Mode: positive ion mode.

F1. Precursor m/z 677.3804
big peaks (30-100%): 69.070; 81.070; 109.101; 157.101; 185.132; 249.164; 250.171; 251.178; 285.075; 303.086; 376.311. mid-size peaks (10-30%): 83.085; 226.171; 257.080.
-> By mass alone: 157.101 C12H13+, 109.101 C8H13+, 83.085 C6H11+, 81.070 C6H9+, 69.070 C5H9+. Tentative formulas, best first: C37H58O9P+ (100% of fragment height). Observed at 621 s.

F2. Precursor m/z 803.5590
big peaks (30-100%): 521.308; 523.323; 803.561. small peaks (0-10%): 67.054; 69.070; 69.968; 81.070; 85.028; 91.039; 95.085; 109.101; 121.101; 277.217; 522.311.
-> By mass alone: 121.101 C9H13+, 109.101 C8H13+, 95.085 C7H11+, 91.039 C3H7O3+, 85.028 C4H5O2+, 81.070 C6H9+, 69.070 C5H9+, 67.054 C5H7+. Observed at 640 s.

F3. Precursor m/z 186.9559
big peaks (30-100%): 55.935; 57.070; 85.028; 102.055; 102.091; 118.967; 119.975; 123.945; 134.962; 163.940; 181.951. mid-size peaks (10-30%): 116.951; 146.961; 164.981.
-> Unassigned. Observed at 747 s.

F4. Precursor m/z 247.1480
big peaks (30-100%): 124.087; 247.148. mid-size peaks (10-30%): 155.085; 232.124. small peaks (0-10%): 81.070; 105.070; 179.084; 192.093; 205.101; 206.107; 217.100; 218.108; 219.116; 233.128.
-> Precursor loses C3H6 to 205.101. By mass alone: 155.085 C12H11+. Observed at 596 s.

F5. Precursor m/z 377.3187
big peaks (30-100%): 57.070 [C4H9+]; 69.070 [C5H9+]; 156.138; 377.319 [precursor]. mid-size peaks (10-30%): 81.070 [C6H9+]; 83.085 [C6H11+]; 109.101 [C8H13+]; 123.044; 157.101 [C12H13+]; 251.178 [C19H23+ loss of C9H18]. small peaks (0-10%): 100.075; 135.116 [C10H15+]; 252.185; 253.194 [C19H25+ loss of C9H16].
-> Ion C28H41+, likely [M+H-2H2O]+ of C28H44O2; structure open. Class: Steroids and steroid derivatives. Confidence 0.80. Observed at 705 s.
Ranked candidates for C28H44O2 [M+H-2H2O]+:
5,6-Epoxyergosterol, CC(C)C(C)C=CC(C)C1CCC2C3=CC4OC45CC(O)CCC5(C)C3CCC21C: 0.20
CC(C)C(C)C=CC(C)C1CCC2C3=CCC4(O)CC(O)CCC4(C)C3=CCC21C (in silico): 0.04
CC(C)C(C)C=CC(C)C1CCC2C3=CC(O)C4=CC(O)CCC4(C)C3CCC21C (in silico): 0.04
none of these: 0.72

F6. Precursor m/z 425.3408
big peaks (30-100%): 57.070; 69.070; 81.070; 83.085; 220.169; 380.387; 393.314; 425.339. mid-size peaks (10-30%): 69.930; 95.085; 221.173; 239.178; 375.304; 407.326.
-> Precursor loses CH4O to 393.314. By mass alone: 95.085 C7H11+, 83.085 C6H11+, 81.070 C6H9+, 69.070 C5H9+, 57.070 C4H9+. Observed at 659 s.

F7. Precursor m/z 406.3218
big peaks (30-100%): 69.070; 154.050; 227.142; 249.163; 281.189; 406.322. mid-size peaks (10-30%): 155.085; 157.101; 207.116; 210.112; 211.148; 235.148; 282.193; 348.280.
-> By mass alone: 157.101 C12H13+, 155.085 C12H11+, 154.050 C7H8NO3+, 69.070 C5H9+. Observed at 633 s.

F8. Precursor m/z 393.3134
big peaks (30-100%): 69.070 [C5H9+]; 268.181 [C19H24O+•]; 393.314 [precursor]. mid-size peaks (10-30%): 57.070 [C4H9+]; 83.085 [C6H11+]; 149.023; 251.178 [C19H23+ loss of C9H18O]; 267.172. small peaks (0-10%): 95.085 [C7H11+]; 125.132 [C9H17+]; 157.101 [C12H13+]; 173.096 [C12H13O+]; 182.118; 269.187.
-> [M+H]+ of C28H40O; best candidate, uncertain: Ergosta-4,6,8(14),22-tetraen-3-one, CC(C)C(C)C=CC(C)C1CCC2=C3C=CC4=CC(=O)CCC4(C)C3CCC21C. Confidence 0.63. Observed at 679 s.
Ranked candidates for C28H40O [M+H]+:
Ergosta-4,6,8(14),22-tetraen-3-one, CC(C)C(C)C=CC(C)C1CCC2=C3C=CC4=CC(=O)CCC4(C)C3CCC21C: 0.63
none of these: 0.37

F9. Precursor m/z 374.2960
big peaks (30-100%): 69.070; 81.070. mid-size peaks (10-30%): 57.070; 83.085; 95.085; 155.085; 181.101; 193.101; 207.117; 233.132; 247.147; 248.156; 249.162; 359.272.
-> By mass alone: 155.085 C12H11+, 95.085 C7H11+, 83.085 C6H11+, 81.070 C6H9+, 69.070 C5H9+, 57.070 C4H9+. Observed at 645 s.

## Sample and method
Organism: Alternaria
Mass spectrometer: Q Exactive
Study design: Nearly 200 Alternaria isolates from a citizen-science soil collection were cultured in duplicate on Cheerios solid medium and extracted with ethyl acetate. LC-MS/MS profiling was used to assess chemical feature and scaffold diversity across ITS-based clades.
Time: 3 weeks
Method: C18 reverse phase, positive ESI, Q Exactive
Material: fungal culture extract
Extract: ethyl acetate
Project: Chemical and Genetic Fungal Diversity
MassIVE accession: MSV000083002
